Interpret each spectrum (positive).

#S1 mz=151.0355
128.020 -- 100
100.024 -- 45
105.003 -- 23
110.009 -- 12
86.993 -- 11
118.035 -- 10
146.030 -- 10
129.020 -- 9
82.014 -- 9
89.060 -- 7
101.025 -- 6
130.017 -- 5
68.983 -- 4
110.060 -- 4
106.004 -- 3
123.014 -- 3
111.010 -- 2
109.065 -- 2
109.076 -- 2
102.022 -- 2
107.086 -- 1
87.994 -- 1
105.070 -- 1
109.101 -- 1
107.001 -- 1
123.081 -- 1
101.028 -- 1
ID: Probably not a sample metabolite as such: magnesium adduct ion, MgC5H7N2O2+. Estimated probability 0.79. Retention time: 4.4 min.

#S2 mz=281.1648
281.165 -- 100 "C18H21N2O+ (precursor)"
225.102 -- 72 "C14H13N2O+ (loss of C4H8)"
239.118 -- 41 "C15H15N2O+ (loss of C3H6)"
238.110 -- 24 "C15H14N2O+•"
82.945 -- 20
188.107 -- 13 "C12H14NO+ (loss of C6H7N)"
224.094 -- 12 "C14H12N2O+•"
146.060 -- 11 "C9H8NO+"
226.106 -- 9
147.068 -- 9 "C9H9NO+•"
240.122 -- 7
189.115 -- 6
91.888 -- 5
184.076 -- 5 "C12H10NO+ (loss of C6H11N)"
216.951 -- 4
219.138 -- 4
89.060 -- 4
80.948 -- 4
57.070 -- 4 "C4H9+"
73.029 -- 4
109.101 -- 4 "C8H13+"
87.044 -- 4
90.977 -- 3
174.092 -- 3 "C11H12NO+"
123.081 -- 3 "C8H11O+"
84.960 -- 3
130.087 -- 3
176.108 -- 3
156.081 -- 3
153.898 -- 3
118.065 -- 3
196.085 -- 3
135.857 -- 3
144.936 -- 3
ID: Tentative composition C18H21N2O+. Estimated probability 0.73. Retention time: 4.4 min.

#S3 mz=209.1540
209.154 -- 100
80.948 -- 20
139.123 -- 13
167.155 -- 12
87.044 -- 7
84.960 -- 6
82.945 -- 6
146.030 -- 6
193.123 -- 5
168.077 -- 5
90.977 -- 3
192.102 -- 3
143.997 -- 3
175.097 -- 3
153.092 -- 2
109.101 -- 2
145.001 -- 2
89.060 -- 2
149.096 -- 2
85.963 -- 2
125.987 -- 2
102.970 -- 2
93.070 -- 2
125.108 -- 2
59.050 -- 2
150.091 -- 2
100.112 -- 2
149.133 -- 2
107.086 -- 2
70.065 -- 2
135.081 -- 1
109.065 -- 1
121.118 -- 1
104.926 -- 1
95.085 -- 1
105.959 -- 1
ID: Composition C13H21O2+; not identified further. This scan alone may not settle the call. Retention time: 4.5 min.

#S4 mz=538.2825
148.004 -- 100
184.074 -- 14 "C10H11NNaO+"
104.107 -- 13 "C5H14NO+"
502.260 -- 9
344.778 -- 7
448.882 -- 7
397.444 -- 7
213.778 -- 6
427.324 -- 6
517.464 -- 6
406.791 -- 6
508.921 -- 6
240.130 -- 6
508.878 -- 6
374.969 -- 6
394.698 -- 5
54.988 -- 5
207.208 -- 5
220.943 -- 5
99.042 -- 5 "C3H8NaO2+"
70.083 -- 5
61.017 -- 5
86.059 -- 5
91.054 -- 5 "C7H7+"
ID: Ion C26H45NNaO7S+, likely [M+Na]+ of C26H45NO7S; structure open. Estimated probability 0.76. Retention time: 4.5 min.

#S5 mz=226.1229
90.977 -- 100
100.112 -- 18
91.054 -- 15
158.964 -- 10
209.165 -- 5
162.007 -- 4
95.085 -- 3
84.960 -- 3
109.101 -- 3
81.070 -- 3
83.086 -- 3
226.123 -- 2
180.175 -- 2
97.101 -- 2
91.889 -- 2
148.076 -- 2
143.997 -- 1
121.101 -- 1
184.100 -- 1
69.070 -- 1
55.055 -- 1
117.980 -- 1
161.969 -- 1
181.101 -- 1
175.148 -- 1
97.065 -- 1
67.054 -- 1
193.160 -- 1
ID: Tentative composition C15H16NO+. Some main peaks are unassigned, so the spectrum may be mixed. Retention time: 4.5 min.

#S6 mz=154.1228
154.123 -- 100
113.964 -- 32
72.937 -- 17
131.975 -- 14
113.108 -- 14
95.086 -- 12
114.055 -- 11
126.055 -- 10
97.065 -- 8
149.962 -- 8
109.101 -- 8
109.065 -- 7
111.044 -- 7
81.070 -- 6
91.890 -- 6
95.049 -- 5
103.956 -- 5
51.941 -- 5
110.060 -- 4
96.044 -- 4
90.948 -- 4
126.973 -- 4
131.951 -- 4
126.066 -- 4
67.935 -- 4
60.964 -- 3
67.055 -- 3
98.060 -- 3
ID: Tentative composition C9H16NO+. This scan alone may not settle the call. Retention time: 4.5 min.

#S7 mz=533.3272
383.331 -- 100
126.022 -- 66 "C2H8NO3S+"
365.321 -- 30
462.267 -- 30 "C26H40NO4S+ (loss of H9NO3)"
337.252 -- 25
109.101 -- 18 "C8H13+"
116.071 -- 18 "C5H10NO2+"
480.278 -- 17 "C26H42NO5S+ (loss of 2 H2O + NH3)"
436.379 -- 17
86.097 -- 16 "C5H12N+"
401.342 -- 15
384.335 -- 15
159.117 -- 14 "C12H15+"
147.117 -- 13 "C11H15+"
161.133 -- 13 "C12H17+"
463.271 -- 12
257.226 -- 12 "C19H29+"
95.086 -- 11 "C7H11+"
199.148 -- 11 "C15H19+"
213.164 -- 11 "C16H21+"
319.242 -- 11
255.211 -- 10 "C19H27+"
135.117 -- 9 "C10H15+"
107.086 -- 9 "C8H11+"
145.101 -- 9 "C11H13+"
215.180 -- 9 "C16H23+"
338.256 -- 8
149.133 -- 8 "C11H17+"
201.164 -- 8 "C15H21+"
163.148 -- 7 "C12H19+"
81.070 -- 7 "C6H9+"
271.205 -- 7 "C19H27O+"
271.242 -- 7 "C20H31+"
121.102 -- 7 "C9H13+"
133.101 -- 7 "C10H13+"
173.133 -- 7 "C13H17+"
ID: Tentative composition C26H49N2O7S+. Estimated probability 0.78. Retention time: 4.5 min.

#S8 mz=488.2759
116.071 -- 100 "C5H10NO2+"
86.097 -- 97 "C5H12N+"
70.065 -- 19 "C4H8N+"
117.074 -- 5
87.100 -- 5
232.133 -- 3
158.964 -- 2
69.070 -- 2
80.948 -- 2
216.922 -- 1
90.977 -- 1
226.951 -- 1
91.055 -- 1
474.409 -- 1
330.721 -- 1
133.124 -- 1
ID: Tentative composition C26H38N3O6+. Class: Carboxylic acids and derivatives. Estimated probability 0.88. Retention time: 4.5 min.

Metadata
Organism: Mus musculus
Instrument: Q Exactive
This injection: treatment: mono-colonized with Prevotella bivia; material: feces
Project: Mono-Colonized GF Reporter Mice
